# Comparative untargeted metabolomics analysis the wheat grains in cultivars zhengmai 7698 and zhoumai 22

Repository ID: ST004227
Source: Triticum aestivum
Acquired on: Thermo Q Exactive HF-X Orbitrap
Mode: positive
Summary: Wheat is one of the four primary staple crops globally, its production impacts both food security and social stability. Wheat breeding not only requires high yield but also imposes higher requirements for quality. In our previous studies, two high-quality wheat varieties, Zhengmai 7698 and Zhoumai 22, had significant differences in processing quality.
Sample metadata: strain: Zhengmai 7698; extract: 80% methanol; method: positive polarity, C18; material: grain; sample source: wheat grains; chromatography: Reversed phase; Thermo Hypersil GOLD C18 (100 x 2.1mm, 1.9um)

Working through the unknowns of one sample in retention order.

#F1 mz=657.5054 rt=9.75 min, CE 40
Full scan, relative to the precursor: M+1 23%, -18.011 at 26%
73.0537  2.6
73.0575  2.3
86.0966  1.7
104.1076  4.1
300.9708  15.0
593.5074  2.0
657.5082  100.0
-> Small ions: 104.1076 C5H14NO+, 86.0966 C5H12N+. Commonly read as 104.1076 (choline), though other structures fit.

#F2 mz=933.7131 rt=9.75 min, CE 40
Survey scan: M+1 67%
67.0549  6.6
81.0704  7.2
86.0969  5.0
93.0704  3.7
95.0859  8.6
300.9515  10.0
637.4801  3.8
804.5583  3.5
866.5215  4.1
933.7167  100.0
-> Small ions: 95.0859 C7H11+, 93.0704 C7H9+, 86.0969 C5H12N+, 81.0704 C6H9+, 67.0549 C5H7+. Commonly read as 86.0969 (leucine or isoleucine immonium), though other structures fit.

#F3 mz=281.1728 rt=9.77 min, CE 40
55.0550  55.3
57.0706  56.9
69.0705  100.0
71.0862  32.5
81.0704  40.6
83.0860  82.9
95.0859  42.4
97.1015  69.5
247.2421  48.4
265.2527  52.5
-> Small ions: 97.1015 C7H13+, 95.0859 C7H11+, 83.0860 C6H11+, 81.0704 C6H9+, 71.0862 C5H11+, 69.0705 C5H9+, 57.0706 C4H9+, 55.0550 C4H7+. The spectrum may be mixed.

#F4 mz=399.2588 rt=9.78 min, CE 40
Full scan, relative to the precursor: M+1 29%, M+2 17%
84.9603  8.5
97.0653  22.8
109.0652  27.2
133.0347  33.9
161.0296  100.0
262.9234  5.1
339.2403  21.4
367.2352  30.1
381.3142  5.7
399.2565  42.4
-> Small ions: 109.0652 C7H9O+, 97.0653 C6H9O+.

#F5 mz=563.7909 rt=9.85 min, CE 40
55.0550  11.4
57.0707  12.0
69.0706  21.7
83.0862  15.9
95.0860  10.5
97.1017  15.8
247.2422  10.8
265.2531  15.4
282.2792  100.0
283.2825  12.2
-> Small ions: 97.1017 C7H13+, 95.0860 C7H11+, 83.0862 C6H11+, 69.0706 C5H9+, 57.0707 C4H9+, 55.0550 C4H7+.

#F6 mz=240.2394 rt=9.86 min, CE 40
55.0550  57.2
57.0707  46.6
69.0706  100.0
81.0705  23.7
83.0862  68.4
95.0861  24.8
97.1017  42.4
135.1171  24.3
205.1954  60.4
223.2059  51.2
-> Not annotated.

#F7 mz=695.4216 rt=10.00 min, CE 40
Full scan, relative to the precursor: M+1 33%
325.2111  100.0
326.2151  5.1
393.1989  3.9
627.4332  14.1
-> Formula candidates: C37H64N2O6PS+ (score 0.12, explains 93%).

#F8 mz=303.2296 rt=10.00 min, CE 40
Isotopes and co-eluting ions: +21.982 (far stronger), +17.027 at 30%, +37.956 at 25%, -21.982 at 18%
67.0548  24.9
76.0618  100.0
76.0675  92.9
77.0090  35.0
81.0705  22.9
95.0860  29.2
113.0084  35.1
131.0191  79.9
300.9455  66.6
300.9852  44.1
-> Small ions: 95.0860 C7H11+, 81.0705 C6H9+, 67.0548 C5H7+.

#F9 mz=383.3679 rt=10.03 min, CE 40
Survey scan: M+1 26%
80.9485  28.7
81.0705  17.3 (C6H9+)
95.0861  19.2 (C7H11+)
147.1168  24.2 (C11H15+)
161.1326  21.8 (C12H17+)
319.1950  20.2
325.2114  19.5
337.2051  15.7
355.2127  17.3
383.3677  100.0 (C28H47+ (precursor))
-> Tentative composition C28H47+. Confidence 0.86.
Chance of each structure: Campesterol, CC(C)C(C)CCC(C)C1CCC2C3CC=C4CC(O)CCC4(C)C3CCC12C as [M+H-H2O]+: 0.25; CC1=CC2=CCC3C(CCC4(C)C(C(C)CCCC(C)C)CCC34)C2(C)CC1 as [M+H]+: 0.04; CCCCCC(CC)C1CCC2C3CC=C4C=C(C)CCC4(C)C3CCC12C as [M+H]+: 0.04; not listed: 0.67

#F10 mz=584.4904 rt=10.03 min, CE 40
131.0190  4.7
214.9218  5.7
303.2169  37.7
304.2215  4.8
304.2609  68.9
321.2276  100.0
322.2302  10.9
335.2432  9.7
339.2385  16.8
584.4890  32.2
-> Formula candidates: C34H66NO6+ (score 0.32, explains 56%).

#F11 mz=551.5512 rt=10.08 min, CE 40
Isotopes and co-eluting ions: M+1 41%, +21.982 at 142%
57.0707  12.9 (C4H9+)
69.0705  11.5 (C5H9+)
86.0970  10.6 (C5H12N+)
97.1015  8.6 (C7H13+)
270.2791  100.0 (C17H36NO+)
282.2790  49.8 (C18H36NO+)
300.9805  10.0
319.1946  23.7
337.2053  16.2
502.3286  16.6
-> Tentative composition C35H71N2O2+. Class: Fatty Acyls. Confidence 0.60.

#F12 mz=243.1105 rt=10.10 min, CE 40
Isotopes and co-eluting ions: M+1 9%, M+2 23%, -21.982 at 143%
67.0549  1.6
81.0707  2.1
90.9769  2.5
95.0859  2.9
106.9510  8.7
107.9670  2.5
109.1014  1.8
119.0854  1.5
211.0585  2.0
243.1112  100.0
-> Small ions: 119.0854 C9H11+, 109.1014 C8H13+, 95.0859 C7H11+, 81.0707 C6H9+, 67.0549 C5H7+.

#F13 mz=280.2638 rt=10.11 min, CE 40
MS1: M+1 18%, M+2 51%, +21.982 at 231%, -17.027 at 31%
55.0550  20.7 (C4H7+)
67.0549  20.5 (C5H7+)
69.0706  30.4 (C5H9+)
81.0704  29.6 (C6H9+)
83.0861  23.2 (C6H11+)
95.0860  36.1 (C7H11+)
109.1015  22.2 (C8H13+)
245.2264  27.9 (C18H29+)
263.2371  44.2 (C18H31O+)
280.2635  100.0 (C18H34NO+ (precursor))
-> Tentatively the lipid FA 18:2 amide (C18H33NO, [M+H]+). Confidence 0.51.

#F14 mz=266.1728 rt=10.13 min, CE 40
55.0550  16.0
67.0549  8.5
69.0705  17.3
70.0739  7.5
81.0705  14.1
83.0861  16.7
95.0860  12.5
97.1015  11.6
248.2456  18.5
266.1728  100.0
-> Small ions: 97.1015 C7H13+, 95.0860 C7H11+, 83.0861 C6H11+, 81.0705 C6H9+, 69.0705 C5H9+, 67.0549 C5H7+, 55.0550 C4H7+. The spectrum may be mixed.

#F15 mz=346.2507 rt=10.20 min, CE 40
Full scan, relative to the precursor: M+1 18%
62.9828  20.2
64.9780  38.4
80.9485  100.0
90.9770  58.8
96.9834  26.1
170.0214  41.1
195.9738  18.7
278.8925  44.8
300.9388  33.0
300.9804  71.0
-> Ion formula C20H37KNO+; adduct and structure open. Another ion of the same compound would help confirm this.

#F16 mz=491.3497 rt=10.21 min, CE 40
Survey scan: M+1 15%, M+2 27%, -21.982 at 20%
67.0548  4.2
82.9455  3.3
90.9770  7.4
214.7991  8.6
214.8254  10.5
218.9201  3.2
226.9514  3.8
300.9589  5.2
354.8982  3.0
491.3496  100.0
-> Small ions: 67.0548 C5H7+.

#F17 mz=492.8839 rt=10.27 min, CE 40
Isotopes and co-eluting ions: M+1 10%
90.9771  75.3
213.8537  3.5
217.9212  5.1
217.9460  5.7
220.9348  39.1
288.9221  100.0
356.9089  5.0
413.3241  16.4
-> Reads as inorganic or metal-containing ion. Confidence 0.80.

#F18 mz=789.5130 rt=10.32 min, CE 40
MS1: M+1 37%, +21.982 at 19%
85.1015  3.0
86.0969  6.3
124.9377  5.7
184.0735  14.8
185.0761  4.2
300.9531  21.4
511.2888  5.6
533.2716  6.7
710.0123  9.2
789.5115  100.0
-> Small ions: 86.0969 C5H12N+, 85.1015 C6H13+.

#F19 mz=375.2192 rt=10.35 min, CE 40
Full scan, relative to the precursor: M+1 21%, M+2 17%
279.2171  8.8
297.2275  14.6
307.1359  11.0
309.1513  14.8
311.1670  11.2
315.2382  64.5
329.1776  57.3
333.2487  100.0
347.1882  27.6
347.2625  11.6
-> Precursor loses C2H4 to 347.1882, C2H6O to 329.1776.

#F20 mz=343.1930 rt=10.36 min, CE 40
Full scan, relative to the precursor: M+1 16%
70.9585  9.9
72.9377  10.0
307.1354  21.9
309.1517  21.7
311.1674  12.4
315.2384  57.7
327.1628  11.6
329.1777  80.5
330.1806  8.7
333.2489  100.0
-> Reads as iron adduct ion (FeC17H35O3+). Confidence 0.59.

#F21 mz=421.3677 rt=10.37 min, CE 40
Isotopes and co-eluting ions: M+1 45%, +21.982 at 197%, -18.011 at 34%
55.0550  3.5
57.0706  6.9 (C4H9+)
69.0705  4.7 (C5H9+)
71.0863  4.8 (C5H11+)
80.9484  4.4
123.0443  100.0 (C7H7O2+)
124.0475  3.1
137.0599  4.5 (C8H9O2+)
403.3571  35.0 (C27H47O2+)
404.3599  6.6
-> C27H49O3+; most likely C27H48O3 as [M+H]+. No structure assigned. Confidence 0.71.
Chance of each structure for C27H48O3 [M+H]+: (2,4-didecoxyphenyl)methanol, CCCCCCCCCCOc1ccc(CO)c(OCCCCCCCCCC)c1: 0.10; 5-(2-hydroxyhenicosyl)benzene-1,3-diol, CCCCCCCCCCCCCCCCCCCC(O)Cc1cc(O)cc(O)c1 (in silico): 0.04; not listed: 0.86

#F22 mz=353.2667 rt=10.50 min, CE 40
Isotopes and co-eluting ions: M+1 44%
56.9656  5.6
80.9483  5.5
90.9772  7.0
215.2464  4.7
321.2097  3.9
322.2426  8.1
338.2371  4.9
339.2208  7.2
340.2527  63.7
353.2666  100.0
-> Tentative composition C19H38NaO4+. A better scan would help confirm this.

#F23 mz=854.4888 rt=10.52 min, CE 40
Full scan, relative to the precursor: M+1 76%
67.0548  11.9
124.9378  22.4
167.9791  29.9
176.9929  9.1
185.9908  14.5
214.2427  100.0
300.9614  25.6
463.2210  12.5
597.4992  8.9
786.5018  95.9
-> Small ions: 67.0548 C5H7+.

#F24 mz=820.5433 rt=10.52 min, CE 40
67.0549  15.1 (C5H7+)
71.0737  16.9
86.0969  75.5 (C5H12N+)
146.9822  29.5 (C2H5NaO4P+)
184.0749  41.9
300.9497  39.5
637.4789  100.0 (C41H66O3P+)
761.4724  83.3 (C41H71NaO9P+)
762.4719  15.8 (C40H70NNaO9P+)
820.5497  59.0 (C44H80NNaO9P+ (precursor))
-> C44H80NNaO9P+; most likely C44H80NO9P as [M+Na]+. No structure assigned. Class: Glycerophospholipids. Confidence 0.90.

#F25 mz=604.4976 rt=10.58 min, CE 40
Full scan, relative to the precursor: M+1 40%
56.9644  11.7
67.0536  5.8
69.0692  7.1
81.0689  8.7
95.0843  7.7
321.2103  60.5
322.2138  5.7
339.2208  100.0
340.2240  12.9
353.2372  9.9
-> Formula candidates: C34H70NO5S+ (score 0.45, explains 45%).

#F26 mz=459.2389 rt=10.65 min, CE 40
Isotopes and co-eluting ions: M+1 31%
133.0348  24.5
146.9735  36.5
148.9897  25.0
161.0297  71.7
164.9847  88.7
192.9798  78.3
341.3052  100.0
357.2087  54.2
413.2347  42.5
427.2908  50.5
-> Precursor loses CH2O2 to 413.2347.

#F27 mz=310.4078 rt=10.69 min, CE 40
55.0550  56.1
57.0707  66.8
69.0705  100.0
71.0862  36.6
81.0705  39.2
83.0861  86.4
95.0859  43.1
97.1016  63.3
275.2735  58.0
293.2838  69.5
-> Small ions: 97.1016 C7H13+, 95.0859 C7H11+, 83.0861 C6H11+, 81.0705 C6H9+, 71.0862 C5H11+, 69.0705 C5H9+, 57.0707 C4H9+, 55.0550 C4H7+. The spectrum may be mixed.

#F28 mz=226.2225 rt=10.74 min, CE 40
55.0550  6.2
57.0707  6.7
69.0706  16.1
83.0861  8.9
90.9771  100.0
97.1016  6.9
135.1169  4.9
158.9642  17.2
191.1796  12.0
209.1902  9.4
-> No confident match or formula. The spectrum may be mixed.

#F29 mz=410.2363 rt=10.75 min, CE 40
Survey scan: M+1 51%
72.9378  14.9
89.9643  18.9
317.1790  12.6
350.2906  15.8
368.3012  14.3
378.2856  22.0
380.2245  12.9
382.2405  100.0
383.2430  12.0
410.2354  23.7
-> Formula candidates: C22H36NO4S+ (score 0.34, explains 41%).

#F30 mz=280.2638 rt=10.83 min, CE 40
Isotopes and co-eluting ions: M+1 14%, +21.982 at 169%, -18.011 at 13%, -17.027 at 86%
55.0550  9.9 (C4H7+)
67.0549  8.4 (C5H7+)
69.0706  15.3 (C5H9+)
81.0704  14.1 (C6H9+)
83.0862  10.9 (C6H11+)
95.0860  15.3 (C7H11+)
109.1013  10.9 (C8H13+)
245.2270  12.1 (C18H29+)
263.2373  18.7 (C18H31O+)
280.2637  100.0 (C18H34NO+ (precursor))
-> Ion formula C18H34NO+; adduct and structure open. Class: Fatty Acyls. Confidence 1.00.

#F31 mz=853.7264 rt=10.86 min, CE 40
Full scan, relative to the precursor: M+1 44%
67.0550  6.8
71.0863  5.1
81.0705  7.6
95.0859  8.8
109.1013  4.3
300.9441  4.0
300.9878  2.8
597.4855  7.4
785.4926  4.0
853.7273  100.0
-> Small ions: 109.1013 C8H13+, 95.0859 C7H11+, 81.0705 C6H9+, 71.0863 C5H11+, 67.0550 C5H7+.

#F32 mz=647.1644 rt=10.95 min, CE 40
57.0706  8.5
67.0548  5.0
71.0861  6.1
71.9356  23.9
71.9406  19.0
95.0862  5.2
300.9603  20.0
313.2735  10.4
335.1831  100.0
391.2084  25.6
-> Formula candidates: C30H32ClN2O12+ (score 0.21, explains 70%). Small ions: 95.0862 C7H11+, 71.0861 C5H11+, 67.0548 C5H7+, 57.0706 C4H9+. The spectrum may be mixed.

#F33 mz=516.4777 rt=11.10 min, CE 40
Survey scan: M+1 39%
81.0706  3.4
90.9773  3.4
93.0703  3.5
94.0656  10.8 (C6H8N+)
95.0736  6.0
119.0859  3.8
262.2531  100.0 (C18H32N+)
263.2568  4.2
300.9573  3.8
516.4780  51.3 (C34H62NO2+ (precursor))
-> Tentatively the lipid Cer 34:3;O2 (C34H63NO3, [M+H-H2O]+). Confidence 0.53.

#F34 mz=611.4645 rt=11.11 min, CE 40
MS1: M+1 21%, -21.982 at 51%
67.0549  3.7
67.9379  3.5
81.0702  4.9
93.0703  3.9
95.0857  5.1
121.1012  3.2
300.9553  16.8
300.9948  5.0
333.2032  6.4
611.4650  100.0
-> Tentative composition C37H64NaO5+. Another ion of the same compound would help confirm this.
